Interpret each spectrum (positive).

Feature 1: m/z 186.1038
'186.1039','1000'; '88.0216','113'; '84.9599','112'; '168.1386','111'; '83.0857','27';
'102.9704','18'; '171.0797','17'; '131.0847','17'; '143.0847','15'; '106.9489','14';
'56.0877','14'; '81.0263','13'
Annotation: Low-mass fragments fit 83.0857 C6H11+. RT = 185 s

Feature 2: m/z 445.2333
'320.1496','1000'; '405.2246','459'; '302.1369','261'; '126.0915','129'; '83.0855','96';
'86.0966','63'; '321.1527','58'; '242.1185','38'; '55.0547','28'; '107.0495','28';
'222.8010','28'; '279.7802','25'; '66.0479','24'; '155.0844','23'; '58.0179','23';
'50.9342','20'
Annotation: Low-mass fragments fit 126.0915 C7H12NO+, 86.0966 C5H12N+, 83.0855 C6H11+. RT = 179 s

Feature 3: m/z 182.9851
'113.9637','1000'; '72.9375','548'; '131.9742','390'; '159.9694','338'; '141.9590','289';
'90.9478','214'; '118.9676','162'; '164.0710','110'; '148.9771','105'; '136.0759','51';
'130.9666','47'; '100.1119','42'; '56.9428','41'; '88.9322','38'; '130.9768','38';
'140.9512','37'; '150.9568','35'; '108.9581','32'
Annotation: Likely inorganic or metal-containing ion. RT = 184 s

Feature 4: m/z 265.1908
'265.1912','1000' = C15H25N2O2+ precursor; '165.1389','541' = C10H17N2+; '101.0597','450' = C5H9O2+; '55.0548','113' = C4H7+; '83.0493','86' = C5H7O+;
'109.0762','66' = C6H9N2+; '166.1414','56'; '59.0497','49' = C3H7O+; '101.9810','48'; '95.9535','46';
'77.9798','46'; '53.0663','39'
Annotation: Ion formula probably C15H25N2O2+. RT = 179 s

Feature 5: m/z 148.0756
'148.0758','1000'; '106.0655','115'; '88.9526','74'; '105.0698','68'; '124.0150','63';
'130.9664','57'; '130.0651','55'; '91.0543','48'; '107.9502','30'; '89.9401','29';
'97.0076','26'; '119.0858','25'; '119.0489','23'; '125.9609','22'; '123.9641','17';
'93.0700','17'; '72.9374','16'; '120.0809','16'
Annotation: The ion is C9H10NO+. RT = 180 s

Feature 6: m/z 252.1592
'252.1591','1000' = C14H22NO3+ precursor; '206.1532','501' = C13H20NO+ (loss of CH2O2); '234.1491','422' = C14H20NO2+ (loss of H2O); '155.0703','81' = C8H11O3+ (loss of C6H11N); '74.0102','71';
'69.0702','69' = C5H9+; '61.9967','57'; '50.0610','50'
Annotation: Likely formula C14H21NO3 ([M+H]+, ion C14H22NO3+). RT = 184 s

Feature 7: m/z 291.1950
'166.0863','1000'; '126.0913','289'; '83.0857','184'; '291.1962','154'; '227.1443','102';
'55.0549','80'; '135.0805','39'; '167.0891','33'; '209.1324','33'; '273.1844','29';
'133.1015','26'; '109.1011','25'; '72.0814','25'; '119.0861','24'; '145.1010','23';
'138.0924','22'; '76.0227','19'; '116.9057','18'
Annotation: The ion is C18H27O3+. This ion alone may not settle the call. Much of the strong signal is not assigned to this ion. RT = 184 s

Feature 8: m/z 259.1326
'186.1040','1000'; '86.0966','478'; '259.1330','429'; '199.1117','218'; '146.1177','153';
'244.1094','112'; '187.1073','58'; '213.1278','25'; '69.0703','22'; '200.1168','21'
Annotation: Precursor loses C2H4O2 to 199.1117. Low-mass fragments fit 86.0966 C5H12N+. RT = 183 s

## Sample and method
Organism or sample type: Rattus norvegicus
Mass spectrometer: Q Exactive
Preparation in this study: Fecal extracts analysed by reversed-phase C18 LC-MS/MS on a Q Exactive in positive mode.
Sample metadata: material: feces; setting: chronic disruption of rhythms; treatment: control diet
Study: ONR Primary - Rat - fecal
Tags: ONR, Stool, metabolomics, sleep, GNPS
